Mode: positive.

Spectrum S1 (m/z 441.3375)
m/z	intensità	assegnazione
109.1015	0.06	C8H13+
121.1002	0.02
123.1171	0.02	C9H15+
133.1007	0.02
159.1192	0.02
163.1452	0.02
165.1262	0.06	C11H17O+
175.1481	0.02	C13H19+
177.1263	0.02	C12H17O+
187.1504	0.02
189.1609	0.02
203.1770	0.02	C15H23+
219.1723	0.03	C15H23O+
267.1671	0.03
269.1925	0.02	C19H25O+ (loss of C10H20O2)
405.3099	0.03	C29H41O+ (loss of 2 H2O)
405.3405	0.02
422.3438	0.02
423.3215	0.11	C29H43O2+ (loss of H2O)
424.3251	0.03
424.3590	0.02
441.3354	1.00	C29H45O3+ precursor
-> Tentative composition C29H45O3+. Estimated probability 0.62. RT 489 s.

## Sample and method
Source: Euphorbia milii
Mass spectrometer: Maxis II q-TOF
Preparation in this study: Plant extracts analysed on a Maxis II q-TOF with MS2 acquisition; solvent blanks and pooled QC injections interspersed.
Title: Various plant parts
Keywords: Euphorbia, LC-MS
